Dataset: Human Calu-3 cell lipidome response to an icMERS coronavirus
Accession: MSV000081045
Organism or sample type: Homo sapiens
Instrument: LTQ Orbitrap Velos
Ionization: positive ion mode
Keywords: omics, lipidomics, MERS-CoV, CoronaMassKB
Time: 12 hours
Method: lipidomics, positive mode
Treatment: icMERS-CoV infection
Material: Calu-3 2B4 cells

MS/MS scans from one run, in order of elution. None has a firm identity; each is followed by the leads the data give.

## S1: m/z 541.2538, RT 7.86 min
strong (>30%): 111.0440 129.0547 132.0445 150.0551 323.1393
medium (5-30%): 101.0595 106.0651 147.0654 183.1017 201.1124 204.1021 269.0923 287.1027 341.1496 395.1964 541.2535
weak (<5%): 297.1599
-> Mass differences fit C6H10O4 to 395.1964. Tentative formulas, best first: C29H37N2O8+ (score 0.73, explains 98%). The first would be C29H36N2O8 as [M+H]+. If C29H37N2O8+: fragments: 323.1393 C19H19N2O3+, 150.0551 C8H8NO2+.

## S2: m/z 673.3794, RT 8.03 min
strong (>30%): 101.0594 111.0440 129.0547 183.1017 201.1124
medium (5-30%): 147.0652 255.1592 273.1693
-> Fragments: 201.1124 C10H17O4+, 183.1017 C10H15O3+, 111.0440 C6H7O2+. Best ion formula, uncertain: C34H57O13+. Estimated probability 0.81.

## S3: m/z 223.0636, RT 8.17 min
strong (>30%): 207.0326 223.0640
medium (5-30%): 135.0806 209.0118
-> Reads as siloxane background ion. Estimated probability 0.95.

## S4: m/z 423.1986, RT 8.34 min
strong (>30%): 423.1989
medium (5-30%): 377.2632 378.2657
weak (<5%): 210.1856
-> The ion is C20H32NaO8+. This ion alone may not settle the call.

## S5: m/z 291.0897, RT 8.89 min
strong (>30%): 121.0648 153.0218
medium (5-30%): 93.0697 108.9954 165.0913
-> Tentative formulas, best first: C12H19O6S+ (score 0.87, explains 94%); C14H16N2O3P+ (score 0.09, explains 94%). The first would be C12H18O6S as [M+H]+. If C12H19O6S+: peaks explained: 165.0913 C10H13O2+, 153.0218 C4H9O4S+, 121.0648 C8H9O+, 108.9954 C2H5O3S+.

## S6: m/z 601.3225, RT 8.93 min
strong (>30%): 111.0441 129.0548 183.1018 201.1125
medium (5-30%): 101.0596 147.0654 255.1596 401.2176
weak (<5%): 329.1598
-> Main product ions: 255.1596 C14H23O4+, 201.1125 C10H17O4+, 183.1018 C10H15O3+, 129.0548 C6H9O3+, 111.0441 C6H7O2+, 101.0596 C5H9O2+. [M+H]+ of C30H48O12, probably (AA-BD)3 cyclic, O=C1CCCCC(=O)OCCCCOC(=O)CCCCC(=O)OCCCCOC(=O)CCCCC(=O)OCCCCO1. Class: Carboxylic acids and derivatives. Estimated probability 0.81.
Possible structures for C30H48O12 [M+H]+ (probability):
  (AA-BD)3 cyclic, O=C1CCCCC(=O)OCCCCOC(=O)CCCCC(=O)OCCCCOC(=O)CCCCC(=O)OCCCCO1: 0.81
  something else: 0.19

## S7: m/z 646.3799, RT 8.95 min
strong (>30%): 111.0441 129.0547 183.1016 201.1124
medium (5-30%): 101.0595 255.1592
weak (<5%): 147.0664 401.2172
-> Assigned ions: 201.1124 C10H17O4+, 129.0547 C6H9O3+, 111.0441 C6H7O2+. Best ion formula, uncertain: C32H56NO12+. Estimated probability 0.65.
Possible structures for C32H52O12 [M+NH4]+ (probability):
  O=C1CCCCCCC(=O)OCCCCOC(=O)CCCCC(=O)OCCCCOC(=O)CCCCC(=O)OCCCCO1 (in silico): 0.10
  something else: 0.90

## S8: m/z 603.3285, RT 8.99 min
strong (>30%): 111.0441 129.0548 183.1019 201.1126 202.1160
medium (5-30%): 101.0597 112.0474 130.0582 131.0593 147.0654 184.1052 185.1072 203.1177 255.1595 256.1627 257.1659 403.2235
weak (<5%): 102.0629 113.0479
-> [M+H]+ of C30H48O12; best candidate, uncertain: (AA-BD)3 cyclic, O=C1CCCCC(=O)OCCCCOC(=O)CCCCC(=O)OCCCCOC(=O)CCCCC(=O)OCCCCO1. Class: Carboxylic acids and derivatives. The selected precursor is its M+2 isotope peak. Estimated probability 0.68.

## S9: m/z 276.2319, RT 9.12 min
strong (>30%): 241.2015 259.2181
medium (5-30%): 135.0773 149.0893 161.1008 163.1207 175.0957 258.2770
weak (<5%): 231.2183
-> The ion is C18H30NO+. This scan alone may not settle the call. Much of the strong signal is not assigned to this ion.

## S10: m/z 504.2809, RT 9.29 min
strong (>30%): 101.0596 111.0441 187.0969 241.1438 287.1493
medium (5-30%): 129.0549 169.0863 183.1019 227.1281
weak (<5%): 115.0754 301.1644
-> Assigned ions: 241.1438 C13H21O4+, 187.0969 C9H15O4+, 101.0596 C5H9O2+. Ion C24H42NO10+, likely [M+NH4]+ of C24H38O10; structure open. Estimated probability 0.86.

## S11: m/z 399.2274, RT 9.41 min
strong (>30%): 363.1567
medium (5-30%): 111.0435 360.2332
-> Best ion formula, uncertain: C23H31N2O4+.

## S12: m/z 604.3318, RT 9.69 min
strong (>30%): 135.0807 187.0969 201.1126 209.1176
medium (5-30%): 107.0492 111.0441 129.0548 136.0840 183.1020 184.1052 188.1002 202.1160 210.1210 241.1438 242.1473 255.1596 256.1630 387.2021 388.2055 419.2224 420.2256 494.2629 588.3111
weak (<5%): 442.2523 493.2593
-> Low-mass fragments fit 135.0807 C9H11O+, 129.0548 C6H9O3+, 111.0441 C6H7O2+.

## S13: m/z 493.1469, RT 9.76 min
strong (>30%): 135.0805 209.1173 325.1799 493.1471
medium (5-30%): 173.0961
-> Ion C25H26NaO9+, likely [M+Na]+ of C25H26O9; structure open. This ion alone may not settle the call. Estimated probability 0.88.

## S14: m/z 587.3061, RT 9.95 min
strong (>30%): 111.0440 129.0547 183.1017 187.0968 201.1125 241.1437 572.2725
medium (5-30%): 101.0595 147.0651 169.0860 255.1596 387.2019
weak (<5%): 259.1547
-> Main product ions: 201.1125 C10H17O4+, 187.0968 C9H15O4+. Best ion formula, uncertain: C29H47O12+. Estimated probability 0.51.

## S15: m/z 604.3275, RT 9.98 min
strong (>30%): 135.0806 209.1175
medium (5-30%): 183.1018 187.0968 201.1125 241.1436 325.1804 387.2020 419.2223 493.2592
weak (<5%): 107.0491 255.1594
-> Fragments: 419.2223 C27H31O4+, 209.1175 C12H17O3+, 135.0806 C9H11O+. Ion C36H46NO7+, likely [M+NH4]+ of C36H42O7; structure open. Estimated probability 0.74.
Possible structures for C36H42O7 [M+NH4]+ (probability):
  CC(C)(c1ccc(O)cc1)c1ccc(OCC(O)COc2ccc(C(C)(C)c3ccc(OCC(O)CO)cc3)cc2)cc1: 0.55
  something else: 0.45

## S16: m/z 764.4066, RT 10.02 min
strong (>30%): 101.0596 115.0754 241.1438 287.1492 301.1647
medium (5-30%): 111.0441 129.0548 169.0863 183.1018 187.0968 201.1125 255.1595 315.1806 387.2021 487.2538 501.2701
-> Fragment formulas: 301.1647 C15H25O6+, 115.0754 C6H11O2+, 101.0596 C5H9O2+. Best ion formula, uncertain: C36H62NO16+. Estimated probability 0.69.

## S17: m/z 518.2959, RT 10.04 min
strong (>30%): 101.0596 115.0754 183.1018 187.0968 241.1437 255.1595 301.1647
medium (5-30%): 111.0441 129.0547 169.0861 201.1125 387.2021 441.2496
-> Peaks explained: 301.1647 C15H25O6+, 255.1595 C14H23O4+, 241.1437 C13H21O4+, 183.1018 C10H15O3+, 115.0754 C6H11O2+, 101.0596 C5H9O2+. Ion C25H44NO10+, likely [M+NH4]+ of C25H40O10; structure open. Estimated probability 0.73.

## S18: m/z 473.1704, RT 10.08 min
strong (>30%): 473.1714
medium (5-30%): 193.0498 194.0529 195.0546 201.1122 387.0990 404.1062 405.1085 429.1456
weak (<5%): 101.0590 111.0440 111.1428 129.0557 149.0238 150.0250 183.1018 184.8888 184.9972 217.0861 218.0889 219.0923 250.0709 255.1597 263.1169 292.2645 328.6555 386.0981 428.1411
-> Mass differences fit C5H8 to 405.1085. Low-mass fragments fit 111.0440 C6H7O2+.

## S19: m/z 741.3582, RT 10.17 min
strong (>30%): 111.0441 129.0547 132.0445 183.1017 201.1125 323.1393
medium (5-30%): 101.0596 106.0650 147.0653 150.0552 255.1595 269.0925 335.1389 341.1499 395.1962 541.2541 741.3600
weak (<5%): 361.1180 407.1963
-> Low-mass fragments fit 129.0547 C6H9O3+, 111.0441 C6H7O2+, 101.0596 C5H9O2+. Tentative formulas, best first: C39H53N2O12+ (score 0.19, explains 100%).
